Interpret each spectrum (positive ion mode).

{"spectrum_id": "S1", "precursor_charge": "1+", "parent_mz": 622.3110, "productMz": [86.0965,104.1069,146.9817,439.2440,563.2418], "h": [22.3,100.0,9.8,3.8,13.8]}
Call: Tentatively the lipid PC 22:5;O (C30H50NO9P, [M+Na]+). RT = 309 s.
Peaks:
- m/z 86.0965 C5H12N+
- m/z 104.1069 C5H14NO+
- m/z 146.9817 C2H5NaO4P+

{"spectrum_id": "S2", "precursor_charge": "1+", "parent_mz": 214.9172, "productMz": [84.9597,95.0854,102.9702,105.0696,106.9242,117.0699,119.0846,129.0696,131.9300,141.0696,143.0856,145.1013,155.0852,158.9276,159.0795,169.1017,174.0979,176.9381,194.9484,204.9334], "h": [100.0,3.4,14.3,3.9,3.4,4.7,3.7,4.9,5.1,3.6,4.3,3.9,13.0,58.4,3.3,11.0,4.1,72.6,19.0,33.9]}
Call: Reads as inorganic or metal-containing ion. RT = 308 s

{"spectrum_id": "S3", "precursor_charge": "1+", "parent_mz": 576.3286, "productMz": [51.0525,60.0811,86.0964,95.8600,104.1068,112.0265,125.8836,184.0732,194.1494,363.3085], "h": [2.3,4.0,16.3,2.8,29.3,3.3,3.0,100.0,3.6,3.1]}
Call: Likely formula C28H50NO9P ([M+H]+, ion C28H51NO9P+). RT = 308 s.
Peaks:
- m/z 86.0964 C5H12N+
- m/z 104.1068 C5H14NO+
- m/z 184.0732 C5H15NO4P+

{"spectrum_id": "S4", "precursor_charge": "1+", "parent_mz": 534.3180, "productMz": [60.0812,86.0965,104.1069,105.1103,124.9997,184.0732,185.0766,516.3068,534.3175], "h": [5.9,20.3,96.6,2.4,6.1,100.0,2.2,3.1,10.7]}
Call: Likely the lipid PC 18:2 (C26H48NO8P, [M+H]+). RT = 303 s.
Peaks:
- m/z 60.0812 C3H10N+
- m/z 86.0965 C5H12N+
- m/z 104.1069 C5H14NO+
- m/z 124.9997 C2H6O4P+
- m/z 184.0732 C5H15NO4P+
- m/z 534.3175 C26H49NO8P+ (precursor)

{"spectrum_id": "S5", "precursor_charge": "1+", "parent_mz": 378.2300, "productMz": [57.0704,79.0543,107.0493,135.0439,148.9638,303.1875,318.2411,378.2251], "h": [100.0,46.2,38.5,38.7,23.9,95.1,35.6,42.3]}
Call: By mass alone: 107.0493 C7H7O+, 79.0543 C6H7+, 57.0704 C4H9+. Candidate ion formulas, none certain: C21H33ClN3O+ (78% of fragment height). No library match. RT = 319 s

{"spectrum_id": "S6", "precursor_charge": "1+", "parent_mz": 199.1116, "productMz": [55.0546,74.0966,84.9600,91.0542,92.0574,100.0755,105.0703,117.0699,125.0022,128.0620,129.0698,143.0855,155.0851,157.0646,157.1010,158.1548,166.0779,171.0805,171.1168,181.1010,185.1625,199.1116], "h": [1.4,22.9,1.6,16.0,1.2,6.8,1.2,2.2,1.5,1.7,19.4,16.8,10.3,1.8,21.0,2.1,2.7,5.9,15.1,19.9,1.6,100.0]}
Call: Ion formula C14H15O+; adduct and structure open. RT = 318 s.
Peaks:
- m/z 55.0546 C4H7+
- m/z 91.0542 C7H7+
- m/z 105.0703 C8H9+ (loss of C6H6O)
- m/z 117.0699 C9H9+ (loss of C5H6O)
- m/z 129.0698 C10H9+ (loss of C4H6O)
- m/z 143.0855 C11H11+ (loss of C3H4O)
- m/z 155.0851 C12H11+ (loss of C2H4O)
- m/z 157.0646 C11H9O+ (loss of C3H6)
- m/z 157.1010 C12H13+ (loss of C2H2O)
- m/z 166.0779 C13H10+•
- m/z 171.0805 C12H11O+ (loss of C2H4)
- m/z 171.1168 C13H15+ (loss of CO)
- m/z 181.1010 C14H13+ (loss of H2O)
- m/z 199.1116 C14H15O+ (precursor)

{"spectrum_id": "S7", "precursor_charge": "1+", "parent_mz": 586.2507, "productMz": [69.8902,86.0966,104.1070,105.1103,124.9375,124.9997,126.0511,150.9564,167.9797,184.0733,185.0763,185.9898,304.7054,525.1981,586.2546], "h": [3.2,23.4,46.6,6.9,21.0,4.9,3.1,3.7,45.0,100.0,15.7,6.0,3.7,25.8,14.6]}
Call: By mass alone: 104.1070 C5H14NO+, 86.0966 C5H12N+. Often a marker: 104.1070 (choline); isomers are possible. No confident formula. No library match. RT = 305 s

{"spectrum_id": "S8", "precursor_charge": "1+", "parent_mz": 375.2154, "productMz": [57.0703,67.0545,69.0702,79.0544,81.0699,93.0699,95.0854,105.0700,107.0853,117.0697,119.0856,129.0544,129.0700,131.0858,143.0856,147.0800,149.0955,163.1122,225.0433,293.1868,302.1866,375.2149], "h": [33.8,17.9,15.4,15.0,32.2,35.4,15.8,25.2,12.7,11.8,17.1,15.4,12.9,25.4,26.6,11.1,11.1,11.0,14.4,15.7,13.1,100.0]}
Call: [M+H]+ of C22H30O5; best candidate, uncertain: Cicaprost, CCC#CCC(C)C(O)C#CC1C(O)CC2CC(=CCOCC(=O)O)CC21. RT = 319 s.
Possible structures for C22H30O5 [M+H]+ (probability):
- 0.69 Cicaprost, CCC#CCC(C)C(O)C#CC1C(O)CC2CC(=CCOCC(=O)O)CC21
- 0.31 not listed
Peaks:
- m/z 57.0703 C4H9+
- m/z 67.0545 C5H7+
- m/z 69.0702 C5H9+
- m/z 79.0544 C6H7+
- m/z 81.0699 C6H9+
- m/z 93.0699 C7H9+
- m/z 95.0854 C7H11+
- m/z 105.0700 C8H9+
- m/z 107.0853 C8H11+
- m/z 117.0697 C9H9+
- m/z 119.0856 C9H11+
- m/z 129.0544 C6H9O3+
- m/z 129.0700 C10H9+
- m/z 131.0858 C10H11+
- m/z 143.0856 C11H11+
- m/z 147.0800 C10H11O+
- m/z 149.0955 C10H13O+
- m/z 163.1122 C11H15O+
- m/z 302.1866 C19H26O3+•
- m/z 375.2149 C22H31O5+ (precursor)

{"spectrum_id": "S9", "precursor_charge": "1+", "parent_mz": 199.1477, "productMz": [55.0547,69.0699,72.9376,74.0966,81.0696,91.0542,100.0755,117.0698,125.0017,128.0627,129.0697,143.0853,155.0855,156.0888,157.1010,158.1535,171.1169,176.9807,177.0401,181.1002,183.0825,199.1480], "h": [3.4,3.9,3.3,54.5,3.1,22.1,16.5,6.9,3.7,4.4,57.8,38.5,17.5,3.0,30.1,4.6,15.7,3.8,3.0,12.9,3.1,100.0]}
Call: Ion formula probably C15H19+. RT = 316 s.
Peaks:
- m/z 55.0547 C4H7+
- m/z 69.0699 C5H9+
- m/z 81.0696 C6H9+
- m/z 91.0542 C7H7+
- m/z 117.0698 C9H9+ (loss of C6H10)
- m/z 129.0697 C10H9+ (loss of C5H10)
- m/z 143.0853 C11H11+ (loss of C4H8)
- m/z 155.0855 C12H11+ (loss of C3H8)
- m/z 157.1010 C12H13+ (loss of C3H6)
- m/z 171.1169 C13H15+ (loss of C2H4)
- m/z 199.1480 C15H19+ (precursor)

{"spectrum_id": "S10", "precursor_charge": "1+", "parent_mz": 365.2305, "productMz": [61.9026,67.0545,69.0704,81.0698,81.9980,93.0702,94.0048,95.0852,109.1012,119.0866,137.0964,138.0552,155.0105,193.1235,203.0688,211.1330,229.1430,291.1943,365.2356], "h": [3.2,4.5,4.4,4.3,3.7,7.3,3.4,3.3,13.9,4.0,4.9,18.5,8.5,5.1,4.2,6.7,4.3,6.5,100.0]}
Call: By mass alone: 138.0552 C7H8NO2+, 137.0964 C9H13O+, 109.1012 C8H13+, 95.0852 C7H11+, 93.0702 C7H9+, 81.0698 C6H9+, 69.0704 C5H9+, 67.0545 C5H7+. No confident formula. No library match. RT = 314 s

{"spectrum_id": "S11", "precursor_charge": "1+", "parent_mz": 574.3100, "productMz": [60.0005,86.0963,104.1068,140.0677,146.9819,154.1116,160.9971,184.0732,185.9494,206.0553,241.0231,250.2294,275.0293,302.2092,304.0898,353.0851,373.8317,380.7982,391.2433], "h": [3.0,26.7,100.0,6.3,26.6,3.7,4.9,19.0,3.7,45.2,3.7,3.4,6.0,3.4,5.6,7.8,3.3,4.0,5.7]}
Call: Ion formula probably C26H50NNaO9P+. RT = 309 s.
Peaks:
- m/z 86.0963 C5H12N+
- m/z 104.1068 C5H14NO+
- m/z 140.0677 C5H11NNaO2+
- m/z 146.9819 C2H5NaO4P+
- m/z 160.9971 C3H7NaO4P+
- m/z 206.0553 C5H14NNaO4P+
- m/z 275.0293 C8H13NaO7P+

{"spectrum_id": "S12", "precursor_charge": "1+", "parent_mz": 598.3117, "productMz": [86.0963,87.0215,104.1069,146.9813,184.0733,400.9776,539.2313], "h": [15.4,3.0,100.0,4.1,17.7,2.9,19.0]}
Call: Ion formula probably C28H50NNaO9P+. RT = 304 s.
Peaks:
- m/z 86.0963 C5H12N+
- m/z 104.1069 C5H14NO+
- m/z 146.9813 C2H5NaO4P+

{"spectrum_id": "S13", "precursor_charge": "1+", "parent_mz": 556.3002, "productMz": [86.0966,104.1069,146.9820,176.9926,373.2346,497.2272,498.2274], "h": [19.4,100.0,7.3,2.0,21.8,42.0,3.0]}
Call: Likely formula C26H48NO8P ([M+Na]+, ion C26H48NNaO8P+). RT = 304 s.
Possible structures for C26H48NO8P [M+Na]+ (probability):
- 0.12 CCCCCc1oc(CCCCCCC(=O)OCC(O)COP(=O)([O-])OCC[N+](C)(C)C)c(C)c1C (in silico)
- 0.05 CCCCCc1oc(CCCCCCC(=O)OC(CO)COP(=O)([O-])OCC[N+](C)(C)C)c(C)c1C (in silico)
- 0.83 not listed
Peaks:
- m/z 86.0966 C5H12N+
- m/z 104.1069 C5H14NO+
- m/z 146.9820 C2H5NaO4P+
- m/z 497.2272 C23H39NaO8P+ (loss of C3H9N)

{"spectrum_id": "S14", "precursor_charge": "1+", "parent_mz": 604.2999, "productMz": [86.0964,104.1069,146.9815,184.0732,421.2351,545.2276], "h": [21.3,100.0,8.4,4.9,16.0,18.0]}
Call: Neutral losses: C3H9N to 545.2276. By mass alone: 104.1069 C5H14NO+, 86.0964 C5H12N+. Often a marker: 104.1069 (choline); isomers are possible. Candidate ion formulas, none certain: C30H48NNaO8P+ (93% of fragment height). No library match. RT = 309 s

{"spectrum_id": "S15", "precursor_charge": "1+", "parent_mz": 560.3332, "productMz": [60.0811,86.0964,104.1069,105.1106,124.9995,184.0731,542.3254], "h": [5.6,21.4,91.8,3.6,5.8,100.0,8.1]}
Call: Likely formula C28H50NO8P ([M+H]+, ion C28H51NO8P+). RT = 303 s.
Peaks:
- m/z 60.0811 C3H10N+
- m/z 86.0964 C5H12N+
- m/z 104.1069 C5H14NO+
- m/z 124.9995 C2H6O4P+
- m/z 184.0731 C5H15NO4P+
- m/z 542.3254 C28H49NO7P+ (loss of H2O)

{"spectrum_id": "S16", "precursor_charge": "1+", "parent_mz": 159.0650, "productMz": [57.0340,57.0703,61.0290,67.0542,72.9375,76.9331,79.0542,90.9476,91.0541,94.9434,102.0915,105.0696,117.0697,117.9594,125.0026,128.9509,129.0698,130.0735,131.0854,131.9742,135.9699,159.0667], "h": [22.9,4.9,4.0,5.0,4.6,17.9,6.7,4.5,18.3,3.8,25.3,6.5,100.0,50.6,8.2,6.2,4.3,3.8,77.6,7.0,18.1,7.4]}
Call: Ion formula probably C7H11O4+. This scan alone may not settle the call. RT = 320 s

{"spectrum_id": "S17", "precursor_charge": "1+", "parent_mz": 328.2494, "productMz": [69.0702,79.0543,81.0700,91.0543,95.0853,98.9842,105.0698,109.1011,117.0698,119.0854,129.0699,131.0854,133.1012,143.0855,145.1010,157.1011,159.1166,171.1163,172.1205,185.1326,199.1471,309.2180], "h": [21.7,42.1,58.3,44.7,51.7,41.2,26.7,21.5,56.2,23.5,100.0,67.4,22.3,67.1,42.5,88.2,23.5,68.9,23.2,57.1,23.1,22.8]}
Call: By mass alone: 119.0854 C9H11+, 117.0698 C9H9+, 109.1011 C8H13+, 105.0698 C8H9+, 95.0853 C7H11+, 91.0543 C7H7+, 81.0700 C6H9+, 79.0543 C6H7+, 69.0702 C5H9+. Often a marker: 91.0543 (benzyl or tropylium); isomers are possible. No confident formula. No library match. RT = 318 s

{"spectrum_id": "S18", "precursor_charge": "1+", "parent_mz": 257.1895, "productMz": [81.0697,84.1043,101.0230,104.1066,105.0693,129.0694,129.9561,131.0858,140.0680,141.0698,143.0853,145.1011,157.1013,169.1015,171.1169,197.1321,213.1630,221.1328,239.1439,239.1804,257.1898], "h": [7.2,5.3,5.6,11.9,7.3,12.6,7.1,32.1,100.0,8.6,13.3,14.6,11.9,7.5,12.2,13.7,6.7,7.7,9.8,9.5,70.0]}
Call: Ion formula probably C18H25O+. RT = 319 s

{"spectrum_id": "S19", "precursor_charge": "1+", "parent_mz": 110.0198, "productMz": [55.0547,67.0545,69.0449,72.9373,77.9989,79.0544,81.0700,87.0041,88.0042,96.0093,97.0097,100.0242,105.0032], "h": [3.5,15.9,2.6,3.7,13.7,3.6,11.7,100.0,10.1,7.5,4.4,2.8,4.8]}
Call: Probably not a sample metabolite as such: magnesium adduct ion, MgC2H4N3O+. This scan alone may not settle the call. RT = 313 s

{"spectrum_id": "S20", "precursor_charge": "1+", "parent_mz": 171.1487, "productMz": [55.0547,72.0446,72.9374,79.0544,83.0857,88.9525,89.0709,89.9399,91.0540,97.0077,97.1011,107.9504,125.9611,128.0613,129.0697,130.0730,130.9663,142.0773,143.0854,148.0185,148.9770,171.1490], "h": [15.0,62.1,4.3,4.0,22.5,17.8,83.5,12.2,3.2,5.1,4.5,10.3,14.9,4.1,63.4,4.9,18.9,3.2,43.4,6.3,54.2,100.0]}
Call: Likely formula C9H18N2O ([M+H]+, ion C9H19N2O+). RT = 314 s

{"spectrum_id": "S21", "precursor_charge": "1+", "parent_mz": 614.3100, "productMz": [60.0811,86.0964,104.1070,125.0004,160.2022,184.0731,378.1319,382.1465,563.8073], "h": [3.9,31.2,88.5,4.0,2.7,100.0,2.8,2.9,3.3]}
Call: Ion formula probably C30H49NO10P+. RT = 305 s.
Peaks:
- m/z 86.0964 C5H12N+
- m/z 104.1070 C5H14NO+
- m/z 184.0731 C5H15NO4P+

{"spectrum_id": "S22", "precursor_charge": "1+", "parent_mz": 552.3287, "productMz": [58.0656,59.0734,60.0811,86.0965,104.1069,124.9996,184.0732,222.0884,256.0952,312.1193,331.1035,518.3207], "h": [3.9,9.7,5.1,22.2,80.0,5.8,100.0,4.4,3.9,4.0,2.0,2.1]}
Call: Tentatively the lipid LPC 18:2;O2 (C26H50NO9P, [M+H]+). RT = 310 s.
Peaks:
- m/z 60.0811 C3H10N+
- m/z 86.0965 C5H12N+
- m/z 104.1069 C5H14NO+
- m/z 124.9996 C2H6O4P+
- m/z 184.0732 C5H15NO4P+
- m/z 222.0884 C8H17NO4P+

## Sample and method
Source: Mus musculus
Instrument: Q Exactive
Preparation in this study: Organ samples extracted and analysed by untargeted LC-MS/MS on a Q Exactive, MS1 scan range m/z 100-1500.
This injection: material: heart; sex: female
Title: ABX 3D Mouse Plates 22-28
Accession: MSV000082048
